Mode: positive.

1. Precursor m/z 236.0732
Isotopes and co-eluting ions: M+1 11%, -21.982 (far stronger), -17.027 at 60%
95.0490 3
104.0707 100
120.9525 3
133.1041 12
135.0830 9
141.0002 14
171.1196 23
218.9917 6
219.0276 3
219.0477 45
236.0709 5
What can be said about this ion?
Losses from the precursor: NH3 to 219.0477. Low-mass fragments fit 104.0707 C4H10NO2+. No confident formula. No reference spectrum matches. Elutes at 4.0 min. CE 30.

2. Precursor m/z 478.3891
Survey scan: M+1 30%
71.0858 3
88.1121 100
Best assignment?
Composition C29H52NO4+; not identified further. Class: Steroids and steroid derivatives. (p = 0.93). Elutes at 4.0 min. CE 30.
Fragment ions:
- 88.1121 = C5H14N+

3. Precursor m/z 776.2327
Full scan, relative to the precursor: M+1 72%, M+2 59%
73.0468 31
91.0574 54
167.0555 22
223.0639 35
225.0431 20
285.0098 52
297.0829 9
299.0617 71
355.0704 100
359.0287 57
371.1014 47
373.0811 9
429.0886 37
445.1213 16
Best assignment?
Reads as siloxane background ion. (p = 0.95). Elutes at 4.1 min. CE 30.

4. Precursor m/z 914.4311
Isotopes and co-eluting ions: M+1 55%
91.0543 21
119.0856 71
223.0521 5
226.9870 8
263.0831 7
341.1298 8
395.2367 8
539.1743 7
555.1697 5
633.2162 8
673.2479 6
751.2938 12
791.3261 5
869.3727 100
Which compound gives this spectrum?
Losses from the precursor: C2H7N to 869.3727. Low-mass fragments fit 119.0856 C9H11+, 91.0543 C7H7+. Possible markers: 91.0543 (benzyl or tropylium). No confident formula. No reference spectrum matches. Elutes at 4.2 min. CE 30.

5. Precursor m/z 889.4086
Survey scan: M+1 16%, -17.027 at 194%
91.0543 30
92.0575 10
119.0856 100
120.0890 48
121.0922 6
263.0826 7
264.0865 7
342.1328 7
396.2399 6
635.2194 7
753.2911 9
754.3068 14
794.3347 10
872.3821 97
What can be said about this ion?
Losses from the precursor: NH3 to 872.3821. Low-mass fragments fit 119.0856 C9H11+, 91.0543 C7H7+. Possible markers: 91.0543 (benzyl or tropylium). No confident formula. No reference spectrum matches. Elutes at 4.2 min. CE 30.

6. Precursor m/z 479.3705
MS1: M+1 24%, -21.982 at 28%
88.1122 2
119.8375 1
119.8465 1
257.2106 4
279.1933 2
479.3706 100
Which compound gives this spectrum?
Best ion formula, uncertain: C27H52NaO5+. Elutes at 4.2 min. CE 30.
Fragment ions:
- 479.3706 = C27H52NaO5+ (precursor)
- 279.1933 = C15H28NaO3+
- 257.2106 = C15H29O3+

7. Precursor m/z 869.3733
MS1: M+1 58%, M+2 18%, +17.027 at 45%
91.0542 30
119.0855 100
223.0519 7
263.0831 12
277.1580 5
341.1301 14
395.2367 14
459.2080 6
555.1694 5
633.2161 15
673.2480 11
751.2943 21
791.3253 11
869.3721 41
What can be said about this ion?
Ion C53H59O7P2+, likely [M+H]+ of C53H58O7P2; structure open. (p = 0.79). Elutes at 4.2 min. CE 30.
Fragment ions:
- 869.3721 = C53H59O7P2+ (precursor)
- 791.3253 = C47H53O7P2+ (loss of C6H6)
- 751.2943 = C44H49O7P2+
- 673.2480 = C38H43O7P2+
- 633.2161 = C35H39O7P2+
- 555.1694 = C29H33O7P2+
- 459.2080 = C29H32O3P+
- 395.2367 = C29H31O+
- 341.1301 = C20H22O3P+
- 277.1580 = C20H21O+
- 263.0831 = C14H16O3P+
- 223.0519 = C11H12O3P+
- 119.0855 = C9H11+
- 91.0542 = C7H7+
Possible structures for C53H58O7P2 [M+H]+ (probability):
- CC(C)(c1ccccc1)c1ccc(OP2OCC3(CO2)COP(=O)(Oc2ccc(C(C)(C)c4ccccc4)cc2C(C)(C)c2ccccc2)OC3)c(C(C)(C)c2ccccc2)c1 (in silico) 0.15
- something else 0.85

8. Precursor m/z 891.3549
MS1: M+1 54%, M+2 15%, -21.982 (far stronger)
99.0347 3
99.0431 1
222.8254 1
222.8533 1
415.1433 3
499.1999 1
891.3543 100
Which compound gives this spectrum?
Ion C53H58NaO7P2+, likely [M+Na]+ of C53H58O7P2; structure open. Class: Benzene and substituted derivatives. Another ion of the same compound would help confirm this. (p = 0.75). Elutes at 4.2 min. CE 30.
Fragment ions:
- 891.3543 = C53H58NaO7P2+ (precursor)
- 99.0431 = C5H7O2+

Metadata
Sample origin: Homo sapiens
Mass spectrometer: Thermo Q Exactive HF hybrid Orbitrap
Time: 6 days
Treatment: fatty acid supplementation
Mass range: lowmz
Material: iPSC-derived cardiomyocytes
Method: reversed phase C18, positive mode
Genotype: HADHA mutant
Title: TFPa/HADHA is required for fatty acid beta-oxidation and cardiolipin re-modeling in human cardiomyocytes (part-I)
